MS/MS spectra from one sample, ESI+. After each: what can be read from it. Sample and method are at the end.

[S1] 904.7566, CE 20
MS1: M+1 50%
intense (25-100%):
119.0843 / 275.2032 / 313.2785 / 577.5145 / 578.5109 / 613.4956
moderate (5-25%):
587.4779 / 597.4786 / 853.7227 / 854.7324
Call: Best ion formula, uncertain: C55H102NO8+. Retention time: 402 s.

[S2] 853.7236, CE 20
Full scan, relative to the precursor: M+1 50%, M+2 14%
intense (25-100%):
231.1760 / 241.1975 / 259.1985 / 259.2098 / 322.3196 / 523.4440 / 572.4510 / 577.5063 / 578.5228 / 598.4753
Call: Best ion formula, uncertain: C55H97O6+. A better scan would help confirm this. Much of the strong signal is not assigned to this ion. Retention time: 402 s.

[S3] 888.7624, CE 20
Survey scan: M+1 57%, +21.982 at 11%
intense (25-100%):
259.2028 / 577.5291 / 597.4861 / 853.7222 [C55H97O6+ (loss of H2O + NH3)] / 854.7330 [C55H98O6+•]
moderate (5-25%):
241.1909 / 315.2297 [C21H31O2+] / 577.5031 [C33H69O7+] / 598.4922 [C39H66O4+•] / 855.7252
Call: Likely formula C55H98O7 ([M+NH4]+, ion C55H102NO7+). A better scan would help confirm this. (p = 0.90). Retention time: 402 s.

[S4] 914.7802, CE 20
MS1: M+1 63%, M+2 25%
intense (25-100%):
597.4908 [C39H65O4+] / 599.5057 [C39H67O4+] / 879.7435 [C57H99O6+ (loss of H2O + NH3)] / 880.7488
moderate (5-25%):
259.2018 / 261.2202 [C18H29O+] / 598.4868 [C38H64NO4+] / 601.5201 [C39H69O4+] / 880.7836 / 881.7393
Call: Best ion formula, uncertain: C57H104NO7+. Retention time: 403 s.

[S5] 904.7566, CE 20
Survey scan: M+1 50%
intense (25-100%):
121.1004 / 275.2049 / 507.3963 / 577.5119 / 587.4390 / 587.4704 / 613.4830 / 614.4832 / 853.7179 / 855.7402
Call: Composition C55H102NO8+; not identified further. A better scan would help confirm this. Retention time: 403 s.

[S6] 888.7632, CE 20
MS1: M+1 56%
intense (25-100%):
259.2055 [C18H27O+] / 571.4691 [C37H63O4+] / 577.5162 [C37H69O4+] / 578.5271 / 597.4896 / 853.7198 / 854.7303 [C55H98O6+•] / 855.7289 [C54H97NO6+•]
moderate (5-25%):
241.1969 / 598.4885
Call: Composition C55H102NO7+; not identified further. Likely class: Glycerolipids. (p = 0.96). Retention time: 403 s.

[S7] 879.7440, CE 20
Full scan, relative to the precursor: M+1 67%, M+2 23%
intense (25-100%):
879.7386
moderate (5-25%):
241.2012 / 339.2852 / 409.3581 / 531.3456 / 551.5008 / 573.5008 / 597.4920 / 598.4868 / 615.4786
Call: Best ion formula, uncertain: C57H99O6+. Retention time: 404 s.

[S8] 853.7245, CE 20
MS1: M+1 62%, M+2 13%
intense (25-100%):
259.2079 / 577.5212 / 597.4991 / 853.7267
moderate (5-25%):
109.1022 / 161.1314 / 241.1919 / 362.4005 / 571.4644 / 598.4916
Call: Best ion formula, uncertain: C55H97O6+. Retention time: 404 s.

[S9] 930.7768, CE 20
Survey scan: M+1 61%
intense (25-100%):
275.2004 [C18H27O2+] / 599.4810 / 603.5137 / 603.5384 [C39H71O4+] / 604.5347 / 613.4803 [C39H65O5+] / 879.7440
moderate (5-25%):
177.1603 / 597.4900 [C39H65O4+] / 614.4970 [C35H68NO7+]
Call: Best ion formula, uncertain: C57H104NO8+. (p = 0.84). Retention time: 404 s.

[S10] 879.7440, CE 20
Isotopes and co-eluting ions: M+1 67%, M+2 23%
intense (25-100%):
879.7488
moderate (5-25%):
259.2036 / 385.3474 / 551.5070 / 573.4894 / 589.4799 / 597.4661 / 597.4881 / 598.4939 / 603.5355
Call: Best ion formula, uncertain: C57H99O6+. Retention time: 405 s.

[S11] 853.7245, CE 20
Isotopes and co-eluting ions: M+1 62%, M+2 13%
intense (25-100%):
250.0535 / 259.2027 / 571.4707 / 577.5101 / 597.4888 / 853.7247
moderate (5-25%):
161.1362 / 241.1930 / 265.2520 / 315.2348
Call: Best ion formula, uncertain: C55H97O6+. Retention time: 405 s.

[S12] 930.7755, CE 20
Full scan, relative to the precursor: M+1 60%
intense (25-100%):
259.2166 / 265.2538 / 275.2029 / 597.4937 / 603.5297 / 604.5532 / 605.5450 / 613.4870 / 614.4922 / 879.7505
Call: Best ion formula, uncertain: C57H104NO8+. A better scan would help confirm this. Retention time: 405 s.

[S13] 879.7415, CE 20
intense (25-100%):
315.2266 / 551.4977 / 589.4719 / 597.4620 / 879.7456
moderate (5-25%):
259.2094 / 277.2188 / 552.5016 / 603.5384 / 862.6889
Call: Best ion formula, uncertain: C57H99O6+. Much of the strong signal is not assigned to this ion. Retention time: 406 s.

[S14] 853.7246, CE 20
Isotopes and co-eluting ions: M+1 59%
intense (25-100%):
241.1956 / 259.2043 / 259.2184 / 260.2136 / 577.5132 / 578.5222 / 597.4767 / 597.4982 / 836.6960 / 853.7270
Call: Best ion formula, uncertain: C55H97O6+. Retention time: 406 s.

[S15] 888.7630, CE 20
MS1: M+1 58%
intense (25-100%):
259.2069 [C18H27O+] / 577.5170 [C37H69O4+] / 597.4870 / 853.7253 [C55H97O6+ (loss of H2O + NH3)] / 854.7271 [C54H96NO6+ (loss of CH6O)]
moderate (5-25%):
278.2183 / 571.4816 / 578.5187 / 598.4896 / 855.7327
Call: Composition C55H102NO7+; not identified further. A better scan would help confirm this. (p = 0.94). Retention time: 406 s.

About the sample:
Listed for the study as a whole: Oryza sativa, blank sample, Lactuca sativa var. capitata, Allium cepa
Acquired on: Waters Xevo G2 Q-Tof
This injection: organism: Cucurbita maxima; tissue: fruit storage parenchyma(fruit flesh)
Study: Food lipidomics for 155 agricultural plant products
